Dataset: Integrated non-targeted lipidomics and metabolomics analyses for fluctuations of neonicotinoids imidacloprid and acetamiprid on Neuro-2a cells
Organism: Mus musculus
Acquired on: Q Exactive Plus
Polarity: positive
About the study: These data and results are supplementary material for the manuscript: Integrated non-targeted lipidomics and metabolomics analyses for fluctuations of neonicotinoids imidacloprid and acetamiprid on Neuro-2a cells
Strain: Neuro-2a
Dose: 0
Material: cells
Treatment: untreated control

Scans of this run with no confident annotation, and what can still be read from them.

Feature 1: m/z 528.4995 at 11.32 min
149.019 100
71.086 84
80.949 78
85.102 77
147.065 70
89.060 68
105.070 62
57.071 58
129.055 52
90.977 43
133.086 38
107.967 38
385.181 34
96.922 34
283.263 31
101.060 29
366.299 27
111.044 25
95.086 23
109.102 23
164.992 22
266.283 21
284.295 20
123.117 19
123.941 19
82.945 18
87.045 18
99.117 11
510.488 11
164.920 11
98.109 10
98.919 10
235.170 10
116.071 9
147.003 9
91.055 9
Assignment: Ion formula probably C32H66NO4+. Another ion of the same compound would help confirm this. Confidence 0.77.
Annotated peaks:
  510.488 C32H64NO3+
  284.295 C18H38NO+
  283.263 C18H35O2+
  235.170 C15H23O2+
  147.065 C6H11O4+
  129.055 C6H9O3+
  111.044 C6H7O2+
  109.102 C8H13+
  105.070 C8H9+
  101.060 C5H9O2+
  99.117 C7H15+
  95.086 C7H11+
  91.055 C7H7+
  87.045 C4H7O2+
  85.102 C6H13+
  71.086 C5H11+
  57.071 C4H9+

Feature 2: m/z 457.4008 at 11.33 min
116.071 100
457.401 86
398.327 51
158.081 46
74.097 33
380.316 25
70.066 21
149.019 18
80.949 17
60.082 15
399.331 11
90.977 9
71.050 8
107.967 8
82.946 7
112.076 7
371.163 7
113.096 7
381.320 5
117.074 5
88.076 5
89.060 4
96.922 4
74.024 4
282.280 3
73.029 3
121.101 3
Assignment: Small ions: 116.071 C5H10NO2+, 113.096 C7H13O+, 112.076 C6H10NO+, 74.097 C4H12N+, 71.050 C4H7O+, 70.066 C4H8N+, 60.082 C3H10N+. Ranked ion formulas (unconfirmed): C26H53N2O4+ 0.30. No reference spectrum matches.

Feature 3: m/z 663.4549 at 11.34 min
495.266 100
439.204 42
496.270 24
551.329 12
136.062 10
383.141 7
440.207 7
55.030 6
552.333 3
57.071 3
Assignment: Likely Tris(2,4-di-tert-butylphenyl)phosphate, CC(C)(C)c1ccc(OP(=O)(Oc2ccc(C(C)(C)C)cc2C(C)(C)C)Oc2ccc(C(C)(C)C)cc2C(C)(C)C)c(C(C)(C)C)c1 (C42H63O4P, [M+H]+). Class: Organic phosphoric acids and derivatives. Confidence 0.81.
Annotated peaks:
  551.329 C34H48O4P+
  495.266 C30H40O4P+
  439.204 C26H32O4P+
  383.141 C22H24O4P+
Ranked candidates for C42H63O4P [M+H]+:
  Tris(2,4-di-tert-butylphenyl)phosphate, CC(C)(C)c1ccc(OP(=O)(Oc2ccc(C(C)(C)C)cc2C(C)(C)C)Oc2ccc(C(C)(C)C)cc2C(C)(C)C)c(C(C)(C)C)c1 81%
  none of these 19%

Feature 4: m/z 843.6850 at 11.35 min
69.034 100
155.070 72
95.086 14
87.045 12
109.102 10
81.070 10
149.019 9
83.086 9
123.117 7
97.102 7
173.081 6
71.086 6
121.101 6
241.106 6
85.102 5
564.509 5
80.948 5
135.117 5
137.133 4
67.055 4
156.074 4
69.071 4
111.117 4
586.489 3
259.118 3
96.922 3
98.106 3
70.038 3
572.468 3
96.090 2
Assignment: Ion formula probably C51H96KO6+.
Annotated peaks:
  173.081 C8H13O4+
  155.070 C8H11O3+
  137.133 C10H17+
  135.117 C10H15+
  121.101 C9H13+
  109.102 C8H13+
  97.102 C7H13+
  95.086 C7H11+
  87.045 C4H7O2+
  85.102 C6H13+
  83.086 C6H11+
  81.070 C6H9+
  71.086 C5H11+
  69.034 C4H5O+
  67.055 C5H7+

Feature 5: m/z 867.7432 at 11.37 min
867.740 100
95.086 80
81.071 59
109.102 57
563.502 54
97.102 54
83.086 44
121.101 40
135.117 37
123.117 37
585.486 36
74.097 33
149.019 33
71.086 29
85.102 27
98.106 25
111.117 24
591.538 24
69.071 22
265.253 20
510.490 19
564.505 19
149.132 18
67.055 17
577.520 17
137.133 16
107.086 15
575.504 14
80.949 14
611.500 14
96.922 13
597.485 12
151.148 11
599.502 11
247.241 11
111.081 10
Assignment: Ion C54H100NaO6+, likely [M+Na]+ of C54H100O6; structure open. Class: Glycerolipids. This scan alone may not settle the call. Confidence 0.81.
Annotated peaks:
  867.740 precursor
  599.502 C37H68NaO4+
  597.485 C37H66NaO4+
  591.538 C38H71O4+
  585.486 C36H66NaO4+
  563.502 C34H68NaO4+
  265.253 C18H33O+
  151.148 C11H19+
  149.132 C11H17+
  137.133 C10H17+
  135.117 C10H15+
  121.101 C9H13+
  111.117 C8H15+
  111.081 C7H11O+
  109.102 C8H13+
  107.086 C8H11+
  97.102 C7H13+
  95.086 C7H11+
  85.102 C6H13+
  83.086 C6H11+
  81.071 C6H9+
  71.086 C5H11+
  69.071 C5H9+
  67.055 C5H7+

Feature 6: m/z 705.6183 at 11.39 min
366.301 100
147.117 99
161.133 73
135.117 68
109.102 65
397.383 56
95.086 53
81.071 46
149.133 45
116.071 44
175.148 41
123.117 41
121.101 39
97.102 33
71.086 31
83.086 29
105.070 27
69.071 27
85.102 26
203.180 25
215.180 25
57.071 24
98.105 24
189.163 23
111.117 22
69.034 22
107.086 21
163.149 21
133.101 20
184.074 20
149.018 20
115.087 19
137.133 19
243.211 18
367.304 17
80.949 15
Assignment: Small ions: 163.149 C12H19+, 161.133 C12H17+, 149.133 C11H17+, 147.117 C11H15+, 137.133 C10H17+, 135.117 C10H15+, 133.101 C10H13+, 121.101 C9H13+, 116.071 C5H10NO2+, 115.087 C5H11N2O+, 111.117 C8H15+, 109.102 C8H13+, 107.086 C8H11+, 105.070 C8H9+, 97.102 C7H13+, 95.086 C7H11+, 85.102 C6H13+, 83.086 C6H11+, 81.071 C6H9+, 71.086 C5H11+, 69.071 C5H9+, 69.034 C4H5O+, 57.071 C4H9+. No formula scored well. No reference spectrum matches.

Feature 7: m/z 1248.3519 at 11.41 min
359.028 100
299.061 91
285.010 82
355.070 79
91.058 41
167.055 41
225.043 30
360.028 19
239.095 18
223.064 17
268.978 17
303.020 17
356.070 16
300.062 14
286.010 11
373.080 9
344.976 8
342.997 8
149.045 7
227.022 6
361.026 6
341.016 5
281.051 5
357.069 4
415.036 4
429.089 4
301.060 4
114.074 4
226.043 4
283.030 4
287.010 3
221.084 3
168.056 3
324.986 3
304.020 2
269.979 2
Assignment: Likely siloxane background ion. Confidence 0.95.

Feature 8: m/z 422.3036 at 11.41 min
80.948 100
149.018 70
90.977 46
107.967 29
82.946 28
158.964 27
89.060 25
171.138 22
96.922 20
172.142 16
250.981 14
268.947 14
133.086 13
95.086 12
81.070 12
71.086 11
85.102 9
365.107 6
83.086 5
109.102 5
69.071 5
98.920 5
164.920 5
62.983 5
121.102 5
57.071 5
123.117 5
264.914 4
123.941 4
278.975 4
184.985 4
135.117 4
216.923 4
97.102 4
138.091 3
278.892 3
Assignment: Small ions: 109.102 C8H13+, 95.086 C7H11+, 89.060 C4H9O2+, 85.102 C6H13+, 83.086 C6H11+, 81.070 C6H9+, 71.086 C5H11+, 69.071 C5H9+. No formula scored well. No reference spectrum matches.
